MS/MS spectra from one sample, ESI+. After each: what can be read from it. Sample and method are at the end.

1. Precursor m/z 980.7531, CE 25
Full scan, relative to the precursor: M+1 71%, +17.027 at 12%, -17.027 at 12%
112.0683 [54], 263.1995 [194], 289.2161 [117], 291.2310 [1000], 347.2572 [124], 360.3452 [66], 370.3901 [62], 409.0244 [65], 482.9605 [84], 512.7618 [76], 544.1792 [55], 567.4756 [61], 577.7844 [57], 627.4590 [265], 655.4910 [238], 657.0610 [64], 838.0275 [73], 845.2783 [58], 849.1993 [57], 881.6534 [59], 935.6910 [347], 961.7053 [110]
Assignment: Ion formula probably C60H102NO9+. Eluted at 24.9 min.
Chance of each structure for C60H98O9 [M+NH4]+: CCCCCc1cc(C)c(CCCCCCCCC(=O)OCC(COC(=O)CCCCCCCCc2oc(CCCCC)cc2C)OC(=O)CCCCCCCCc2oc(CCCCC)cc2C)o1 (in silico) (0.16); not listed (0.84)
Peak assignments: m/z 263.1995 C17H27O2+; m/z 291.2310 C19H31O2+; m/z 347.2572 C22H35O3+; m/z 360.3452 C21H46NO3+; m/z 567.4756 C38H63O3+; m/z 627.4590 C39H63O6+; m/z 655.4910 C41H67O6+; m/z 935.6910 C58H95O9+ (C2H7N lost)

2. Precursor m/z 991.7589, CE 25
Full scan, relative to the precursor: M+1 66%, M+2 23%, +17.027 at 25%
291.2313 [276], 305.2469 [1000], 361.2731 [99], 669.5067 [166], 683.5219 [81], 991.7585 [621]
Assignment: Ion formula probably C62H103O9+. Eluted at 25.8 min.
Chance of each structure for C62H102O9 [M+H]+: CCCCCc1cc(C)c(CCCCCCCCC(=O)OCC(COC(=O)CCCCCCCCc2oc(CCCCC)c(C)c2C)OC(=O)CCCCCCCCc2oc(CCCCC)c(C)c2C)o1 (in silico) (0.11); not listed (0.89)
Peak assignments: m/z 291.2313 C19H31O2+; m/z 305.2469 C20H33O2+; m/z 669.5067 C42H69O6+; m/z 683.5219 C43H71O6+; m/z 991.7585 C62H103O9+ precursor

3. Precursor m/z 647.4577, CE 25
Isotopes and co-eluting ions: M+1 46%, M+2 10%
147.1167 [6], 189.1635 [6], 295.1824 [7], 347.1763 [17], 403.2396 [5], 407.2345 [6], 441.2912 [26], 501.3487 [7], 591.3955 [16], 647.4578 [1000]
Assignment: Likely formula C42H63O3P ([M+H]+, ion C42H64O3P+). Eluted at 23.7 min.

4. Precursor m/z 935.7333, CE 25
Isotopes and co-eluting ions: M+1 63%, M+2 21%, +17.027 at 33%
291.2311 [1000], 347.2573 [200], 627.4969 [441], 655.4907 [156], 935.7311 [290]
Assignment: Ion formula probably C59H99O8+. Eluted at 25.8 min.
Peak assignments: m/z 291.2311 C19H31O2+; m/z 347.2573 C22H35O3+; m/z 627.4969 C40H67O5+; m/z 655.4907 C41H67O6+; m/z 935.7311 C59H99O8+ precursor

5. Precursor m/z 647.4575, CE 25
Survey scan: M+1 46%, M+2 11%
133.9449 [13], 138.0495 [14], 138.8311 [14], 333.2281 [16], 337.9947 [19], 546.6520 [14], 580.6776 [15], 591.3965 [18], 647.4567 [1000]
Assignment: Ion formula probably C42H64O3P+. This scan alone may not settle the call. Eluted at 24.4 min.

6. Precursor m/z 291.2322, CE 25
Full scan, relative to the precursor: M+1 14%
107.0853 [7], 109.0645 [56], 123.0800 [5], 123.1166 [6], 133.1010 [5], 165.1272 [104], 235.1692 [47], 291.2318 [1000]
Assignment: Likely formula C19H30O2 ([M+H]+, ion C19H31O2+). Eluted at 25.5 min.
Peak assignments: m/z 107.0853 C8H11+; m/z 109.0645 C7H9O+; m/z 123.0800 C8H11O+; m/z 123.1166 C9H15+; m/z 133.1010 C10H13+; m/z 165.1272 C11H17O+; m/z 291.2318 C19H31O2+ precursor

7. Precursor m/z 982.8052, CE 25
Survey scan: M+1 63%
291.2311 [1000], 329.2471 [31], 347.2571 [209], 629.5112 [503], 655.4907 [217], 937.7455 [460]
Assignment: Likely formula C61H104O8 ([M+NH4]+, ion C61H108NO8+). Likely class: Glycerolipids. Eluted at 26.3 min.
Peak assignments: m/z 291.2311 C19H31O2+; m/z 347.2571 C22H35O3+; m/z 629.5112 C40H69O5+; m/z 655.4907 C41H67O6+; m/z 937.7455 C59H101O8+ (C2H7N lost)

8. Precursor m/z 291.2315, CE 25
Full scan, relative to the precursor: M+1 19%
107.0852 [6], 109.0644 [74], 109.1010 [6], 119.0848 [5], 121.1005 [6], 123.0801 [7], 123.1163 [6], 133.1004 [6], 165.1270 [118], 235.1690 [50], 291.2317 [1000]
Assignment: Likely formula C19H30O2 ([M+H]+, ion C19H31O2+). Eluted at 25.4 min.
Peak assignments: m/z 107.0852 C8H11+; m/z 109.0644 C7H9O+; m/z 109.1010 C8H13+; m/z 119.0848 C9H11+; m/z 121.1005 C9H13+; m/z 123.0801 C8H11O+; m/z 123.1163 C9H15+; m/z 133.1004 C10H13+; m/z 165.1270 C11H17O+; m/z 235.1690 C15H23O2+ (C4H8 lost); m/z 291.2317 C19H31O2+ precursor

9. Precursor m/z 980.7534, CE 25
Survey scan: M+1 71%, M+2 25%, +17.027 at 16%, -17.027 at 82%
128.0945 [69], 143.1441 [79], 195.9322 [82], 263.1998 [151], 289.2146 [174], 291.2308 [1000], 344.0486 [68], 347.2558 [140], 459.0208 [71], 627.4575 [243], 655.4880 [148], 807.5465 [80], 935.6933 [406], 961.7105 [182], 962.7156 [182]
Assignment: Ion formula probably C60H102NO9+. Eluted at 25.0 min.
Chance of each structure for C60H98O9 [M+NH4]+: CCCCCc1cc(C)c(CCCCCCCCC(=O)OCC(COC(=O)CCCCCCCCc2oc(CCCCC)cc2C)OC(=O)CCCCCCCCc2oc(CCCCC)cc2C)o1 (in silico) (0.16); not listed (0.84)
Peak assignments: m/z 263.1998 C17H27O2+; m/z 289.2146 C19H29O2+; m/z 291.2308 C19H31O2+; m/z 347.2558 C22H35O3+; m/z 627.4575 C39H63O6+; m/z 655.4880 C41H67O6+; m/z 935.6933 C58H95O9+ (C2H7N lost); m/z 962.7156 C60H98O9+•

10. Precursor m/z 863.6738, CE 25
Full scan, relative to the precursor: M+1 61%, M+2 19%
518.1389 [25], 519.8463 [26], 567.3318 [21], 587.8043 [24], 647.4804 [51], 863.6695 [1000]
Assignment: Ion formula probably C53H92NaO7+. This ion alone may not settle the call. Eluted at 23.8 min.

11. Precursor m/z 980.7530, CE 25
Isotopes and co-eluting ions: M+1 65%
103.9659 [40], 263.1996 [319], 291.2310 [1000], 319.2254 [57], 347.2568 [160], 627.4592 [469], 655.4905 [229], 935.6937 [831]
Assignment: Ion formula probably C60H102NO9+. Eluted at 24.6 min.
Chance of each structure for C60H98O9 [M+NH4]+: CCCCCc1cc(C)c(CCCCCCCCC(=O)OCC(COC(=O)CCCCCCCCc2oc(CCCCC)cc2C)OC(=O)CCCCCCCCc2oc(CCCCC)cc2C)o1 (in silico) (0.16); not listed (0.84)
Peak assignments: m/z 263.1996 C17H27O2+; m/z 291.2310 C19H31O2+; m/z 319.2254 C20H31O3+; m/z 347.2568 C22H35O3+; m/z 627.4592 C39H63O6+; m/z 655.4905 C41H67O6+; m/z 935.6937 C58H95O9+ (C2H7N lost)

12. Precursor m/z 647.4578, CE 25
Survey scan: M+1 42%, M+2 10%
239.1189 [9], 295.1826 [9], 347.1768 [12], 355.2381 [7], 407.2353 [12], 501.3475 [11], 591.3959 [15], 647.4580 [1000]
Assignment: Likely formula C42H63O3P ([M+H]+, ion C42H64O3P+). Eluted at 24.0 min.
Peak assignments: m/z 347.1768 C27H23+; m/z 355.2381 C20H36O3P+; m/z 501.3475 C31H50O3P+; m/z 647.4580 C42H64O3P+ precursor

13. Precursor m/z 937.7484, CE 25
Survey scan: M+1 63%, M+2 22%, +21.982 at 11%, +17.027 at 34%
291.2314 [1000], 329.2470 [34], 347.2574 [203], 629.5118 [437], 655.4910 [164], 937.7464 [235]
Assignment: Likely formula C59H100O8 ([M+H]+, ion C59H101O8+). Eluted at 26.3 min.
Peak assignments: m/z 291.2314 C19H31O2+; m/z 629.5118 C40H69O5+; m/z 655.4910 C41H67O6+; m/z 937.7464 C59H101O8+ precursor

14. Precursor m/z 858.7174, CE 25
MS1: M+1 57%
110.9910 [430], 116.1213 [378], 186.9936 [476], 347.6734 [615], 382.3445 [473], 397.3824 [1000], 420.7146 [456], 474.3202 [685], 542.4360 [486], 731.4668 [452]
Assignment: Ion formula probably C53H96NO7+. This scan alone may not settle the call. Eluted at 23.9 min.

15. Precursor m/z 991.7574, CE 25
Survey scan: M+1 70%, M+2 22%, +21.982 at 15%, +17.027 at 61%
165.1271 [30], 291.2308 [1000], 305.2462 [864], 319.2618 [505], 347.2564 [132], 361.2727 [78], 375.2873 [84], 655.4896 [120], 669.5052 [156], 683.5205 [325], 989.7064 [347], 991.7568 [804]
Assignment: Ion formula probably C62H103O9+. Eluted at 26.2 min.
Chance of each structure for C62H102O9 [M+H]+: CCCCCc1cc(C)c(CCCCCCCCC(=O)OCC(COC(=O)CCCCCCCCc2oc(CCCCC)c(C)c2C)OC(=O)CCCCCCCCc2oc(CCCCC)c(C)c2C)o1 (in silico) (0.11); not listed (0.89)
Peak assignments: m/z 291.2308 C19H31O2+; m/z 305.2462 C20H33O2+; m/z 319.2618 C21H35O2+; m/z 347.2564 C22H35O3+; m/z 361.2727 C23H37O3+; m/z 375.2873 C24H39O3+; m/z 655.4896 C41H67O6+; m/z 669.5052 C42H69O6+; m/z 683.5205 C43H71O6+; m/z 991.7568 C62H103O9+ precursor

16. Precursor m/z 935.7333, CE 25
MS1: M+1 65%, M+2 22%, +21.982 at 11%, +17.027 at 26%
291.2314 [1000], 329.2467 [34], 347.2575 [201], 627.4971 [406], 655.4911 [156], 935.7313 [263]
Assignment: Ion formula probably C59H99O8+. Eluted at 25.8 min.
Peak assignments: m/z 291.2314 C19H31O2+; m/z 627.4971 C40H67O5+; m/z 655.4911 C41H67O6+; m/z 935.7313 C59H99O8+ precursor

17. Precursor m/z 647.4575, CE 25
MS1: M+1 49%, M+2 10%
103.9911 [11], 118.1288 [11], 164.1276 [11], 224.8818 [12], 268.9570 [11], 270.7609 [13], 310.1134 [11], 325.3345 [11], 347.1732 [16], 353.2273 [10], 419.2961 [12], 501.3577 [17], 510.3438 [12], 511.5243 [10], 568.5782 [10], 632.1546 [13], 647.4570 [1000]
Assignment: Ion formula probably C42H64O3P+. This scan alone may not settle the call. Eluted at 24.3 min.

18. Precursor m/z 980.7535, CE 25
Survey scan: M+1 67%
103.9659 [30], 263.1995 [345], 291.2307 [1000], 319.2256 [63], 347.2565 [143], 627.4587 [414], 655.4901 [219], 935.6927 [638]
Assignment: Ion formula probably C60H102NO9+. Eluted at 24.4 min.
Chance of each structure for C60H98O9 [M+NH4]+: CCCCCc1cc(C)c(CCCCCCCCC(=O)OCC(COC(=O)CCCCCCCCc2oc(CCCCC)cc2C)OC(=O)CCCCCCCCc2oc(CCCCC)cc2C)o1 (in silico) (0.16); not listed (0.84)
Peak assignments: m/z 263.1995 C17H27O2+; m/z 291.2307 C19H31O2+; m/z 319.2256 C20H31O3+; m/z 347.2565 C22H35O3+; m/z 627.4587 C39H63O6+; m/z 655.4901 C41H67O6+; m/z 935.6927 C58H95O9+ (C2H7N lost)

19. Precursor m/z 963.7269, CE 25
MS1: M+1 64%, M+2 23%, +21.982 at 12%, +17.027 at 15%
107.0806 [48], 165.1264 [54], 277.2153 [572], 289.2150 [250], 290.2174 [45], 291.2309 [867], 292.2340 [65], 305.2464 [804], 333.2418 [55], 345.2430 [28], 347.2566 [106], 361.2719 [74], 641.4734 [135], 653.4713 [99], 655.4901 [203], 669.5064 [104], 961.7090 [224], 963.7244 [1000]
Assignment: Formula: undetermined. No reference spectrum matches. Eluted at 25.1 min.

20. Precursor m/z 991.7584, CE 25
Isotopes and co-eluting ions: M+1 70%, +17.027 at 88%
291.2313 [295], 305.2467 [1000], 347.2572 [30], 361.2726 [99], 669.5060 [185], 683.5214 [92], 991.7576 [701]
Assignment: Ion formula probably C62H103O9+. Eluted at 25.7 min.
Chance of each structure for C62H102O9 [M+H]+: CCCCCc1cc(C)c(CCCCCCCCC(=O)OCC(COC(=O)CCCCCCCCc2oc(CCCCC)c(C)c2C)OC(=O)CCCCCCCCc2oc(CCCCC)c(C)c2C)o1 (in silico) (0.11); not listed (0.89)
Peak assignments: m/z 291.2313 C19H31O2+; m/z 305.2467 C20H33O2+; m/z 361.2726 C23H37O3+; m/z 669.5060 C42H69O6+; m/z 683.5214 C43H71O6+; m/z 991.7576 C62H103O9+ precursor

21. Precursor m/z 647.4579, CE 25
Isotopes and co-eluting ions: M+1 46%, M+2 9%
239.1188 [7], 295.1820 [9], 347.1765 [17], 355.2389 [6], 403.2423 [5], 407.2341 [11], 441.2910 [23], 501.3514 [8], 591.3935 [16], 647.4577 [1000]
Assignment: Likely formula C42H63O3P ([M+H]+, ion C42H64O3P+). Eluted at 24.1 min.

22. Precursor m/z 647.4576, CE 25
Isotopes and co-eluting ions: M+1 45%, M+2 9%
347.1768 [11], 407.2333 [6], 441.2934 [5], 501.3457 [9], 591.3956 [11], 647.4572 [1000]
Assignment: Composition C42H64O3P+; not identified further. Eluted at 24.0 min.

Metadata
Organism or sample type: Hevea collina
Mass spectrometer: Thermo LTQ XL
Study design: Latex lipidomes of six Hevea species and varieties were compared to find lipid differences that may underlie latex properties. H. brasiliensis was compared with related Hevea species, using three biological replicates per sample.
Material: latex
Method: positive mode, reversed phase C18
Sample: sample source: Latex; chromatography: Reversed phase; CERI L-column3 C18 Metal-Free column (100 x 2mm, 2µm); species: H. collina
Project: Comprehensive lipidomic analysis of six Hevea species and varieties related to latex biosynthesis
